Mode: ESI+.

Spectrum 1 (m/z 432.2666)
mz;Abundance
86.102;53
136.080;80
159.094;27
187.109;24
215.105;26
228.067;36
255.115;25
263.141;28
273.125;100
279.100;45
No confident match or formula. Retention time: 224 s.

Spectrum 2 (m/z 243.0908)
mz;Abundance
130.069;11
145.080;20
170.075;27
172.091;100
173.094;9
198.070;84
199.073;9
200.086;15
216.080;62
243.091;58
[M+H]+ of C12H10N4O2, probably lumichrome, Cc1cc2nc3[nH]c(=O)[nH]c(=O)c3nc2cc1C. Much of the strong signal is not assigned to this ion. Retention time: 227 s.

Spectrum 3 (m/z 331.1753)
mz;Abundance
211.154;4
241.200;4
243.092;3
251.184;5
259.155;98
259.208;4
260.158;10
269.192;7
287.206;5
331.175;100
Ranked ion formulas (unconfirmed): C20H27O2S+ (65% of fragment height). Retention time: 227 s.

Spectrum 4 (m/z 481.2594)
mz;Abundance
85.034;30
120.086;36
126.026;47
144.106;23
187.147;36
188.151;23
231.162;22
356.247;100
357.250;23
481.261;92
Ion C21H41N2O8S+, likely [M+H]+ of C21H40N2O8S; structure open. Class: Fatty Acyls. This scan alone may not settle the call. Estimated probability 0.88. Retention time: 230 s.
Annotated peaks: 120.086: C5H14NS+; 231.162: C12H23O4+; 356.247: C19H34NO5+ loss of C2H7NO3S; 481.261: C21H41N2O8S+ (precursor)
Chance of each structure for C21H40N2O8S [M+H]+: C[N+](C)(C)CC(CC(=O)[O-])OC(=O)CCCCCCCCCCC(=O)NCCS(=O)(=O)O (in silico) 0.18; not listed 0.82

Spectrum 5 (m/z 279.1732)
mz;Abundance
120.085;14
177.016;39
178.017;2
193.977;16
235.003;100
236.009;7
Tentative composition C15H23N2O3+. This scan alone may not settle the call. Much of the strong signal is not assigned to this ion. Retention time: 232 s.

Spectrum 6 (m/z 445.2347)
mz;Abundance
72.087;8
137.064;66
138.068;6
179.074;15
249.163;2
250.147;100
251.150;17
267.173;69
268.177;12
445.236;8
[M+H]+ of C24H32N2O6; best candidate, uncertain: JBIR-94, COc1cc(CCC(=O)NCCCCNC(=O)CCc2ccc(O)c(OC)c2)ccc1O. Class: Phenols. Estimated probability 0.67. Retention time: 237 s.
Annotated peaks: 250.147: C14H20NO3+ loss of C10H13NO3; 267.173: C14H23N2O3+ loss of C10H10O3; 445.236: C24H33N2O6+ (precursor)
Chance of each structure for C24H32N2O6 [M+H]+: JBIR-94, COc1cc(CCC(=O)NCCCCNC(=O)CCc2ccc(O)c(OC)c2)ccc1O 0.67; not listed 0.33

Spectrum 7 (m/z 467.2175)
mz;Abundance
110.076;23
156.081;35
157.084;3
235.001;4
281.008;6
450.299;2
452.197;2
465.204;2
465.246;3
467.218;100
Tentative composition C24H32N2NaO6+. This ion alone may not settle the call. Estimated probability 0.69. Retention time: 241 s.

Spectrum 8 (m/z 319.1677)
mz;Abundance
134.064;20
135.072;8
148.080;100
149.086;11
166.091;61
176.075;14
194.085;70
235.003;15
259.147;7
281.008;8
Tentative composition C17H23N2O4+. This scan alone may not settle the call. Much of the strong signal is not assigned to this ion. Retention time: 242 s.

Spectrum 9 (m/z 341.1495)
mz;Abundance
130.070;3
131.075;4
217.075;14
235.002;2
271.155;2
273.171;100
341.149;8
The ion is C17H22N2NaO4+. This ion alone may not settle the call. Much of the strong signal is not assigned to this ion. Retention time: 243 s.

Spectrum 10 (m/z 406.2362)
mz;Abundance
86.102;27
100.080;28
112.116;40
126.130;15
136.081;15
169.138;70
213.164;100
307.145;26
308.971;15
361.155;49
Tentative composition C21H32N3O5+. This scan alone may not settle the call. Much of the strong signal is not assigned to this ion. Retention time: 245 s.

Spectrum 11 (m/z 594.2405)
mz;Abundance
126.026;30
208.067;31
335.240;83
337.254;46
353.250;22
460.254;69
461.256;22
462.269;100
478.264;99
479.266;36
Ion C26H44NO10S2+, likely [M+H]+ of C26H43NO10S2; structure open. Class: Steroids and steroid derivatives. Estimated probability 0.83. Retention time: 246 s.
Annotated peaks: 208.067: C7H14NO4S+; 337.254: C24H33O+
Chance of each structure for C26H43NO10S2 [M+H]+: CC(CCC(=O)NCCS(=O)(=O)O)C1CCC2C3C(=O)CC4CC(OS(=O)(=O)O)CCC4(C)C3CC(O)C12C (in silico) 0.04; CC(CCC(=O)NCCS(=O)(=O)O)C1CCC2C3C(OS(=O)(=O)O)CC4CC(=O)CCC4(C)C3CC(O)C12C (in silico) 0.03; CC(CCC(=O)NCCS(=O)(=O)O)C1CCC2C3C(O)CC4CC(=O)CCC4(C)C3CC(OS(=O)(=O)O)C12C (in silico) 0.03; not listed 0.90

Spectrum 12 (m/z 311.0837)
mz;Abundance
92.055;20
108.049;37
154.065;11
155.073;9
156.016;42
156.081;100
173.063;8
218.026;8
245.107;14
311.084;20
[M+H]+ of C12H14N4O4S, probably Sulfadimethoxine, COc1cc(NS(=O)(=O)c2ccc(N)cc2)nc(OC)n1. Class: Benzene and substituted derivatives. Estimated probability 0.79. Retention time: 246 s.
Annotated peaks: 92.055: C3H10NS+; 108.049: C3H10NOS+; 156.081: C11H10N+ loss of CH5N3O4S; 218.026: C6H8N3O4S+ (*S(=O)(=O)Nc1cc(OC)nc(OC)n1); 245.107: C12H13N4O2+ loss of H2O2S; 311.084: C12H15N4O4S+ (precursor)
Chance of each structure for C12H14N4O4S [M+H]+: Sulfadimethoxine, COc1cc(NS(=O)(=O)c2ccc(N)cc2)nc(OC)n1 0.79; sulphamoprine, COc1cc(OC)nc(NS(=O)(=O)c2ccc(N)cc2)n1 0.09; Sulfadoxine, COc1ncnc(NS(=O)(=O)c2ccc(N)cc2)c1OC 0.05; not listed 0.07

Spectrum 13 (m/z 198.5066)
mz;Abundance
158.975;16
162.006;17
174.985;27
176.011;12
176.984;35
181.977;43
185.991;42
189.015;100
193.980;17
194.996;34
Reads as inorganic or metal-containing ion. This scan alone may not settle the call. Estimated probability 0.74. Retention time: 247 s.

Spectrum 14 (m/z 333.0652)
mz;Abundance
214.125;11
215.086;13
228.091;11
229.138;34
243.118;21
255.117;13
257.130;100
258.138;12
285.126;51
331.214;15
Tentative composition C12H14N4NaO4S+. This scan alone may not settle the call. Much of the strong signal is not assigned to this ion. Retention time: 247 s.

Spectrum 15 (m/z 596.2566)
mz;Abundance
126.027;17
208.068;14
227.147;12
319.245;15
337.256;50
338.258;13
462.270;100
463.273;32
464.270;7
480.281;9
Tentatively 3-Sulfocholyltaurine, CC(CCC(=O)NCCS(=O)(=O)O)C1CCC2C3C(O)CC4CC(OS(=O)(=O)O)CCC4(C)C3CC(O)C12C or a related isomer (C26H45NO10S2, [M+H]+). Class: Steroids and steroid derivatives. Estimated probability 0.53. Retention time: 250 s.
Chance of each structure for C26H45NO10S2 [M+H]+: 3-Sulfocholyltaurine, CC(CCC(=O)NCCS(=O)(=O)O)C1CCC2C3C(O)CC4CC(OS(=O)(=O)O)CCC4(C)C3CC(O)C12C 0.40; CC(CCC(=O)NCCS(=O)(=O)O)C1CCC2C3C(OS(=O)(=O)O)CC4CC(O)CCC4(C)C3CC(O)C12C 0.13; CC(CCC(=O)NCCS(=O)(=O)O)C1CCC2C3C(OS(=O)(=O)O)C(O)C4CC(O)CCC4(C)C3CCC12C 0.06; not listed 0.41

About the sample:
Sample origin: Mus musculus
Instrument: impact
Preparation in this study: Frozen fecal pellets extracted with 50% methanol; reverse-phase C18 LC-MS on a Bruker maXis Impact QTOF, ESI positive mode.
Treatment: Trypanosoma cruzi infection (CL+Luc)
Health: Chagas disease (infected)
Extract: 50% methanol
Material: feces
Method: LC-MS C18 positive ESI, maXis Impact
Infection phase: post
Latitude and longitude as deposited: 32.84 N, 117.26 W
Time: day 14 post-infection
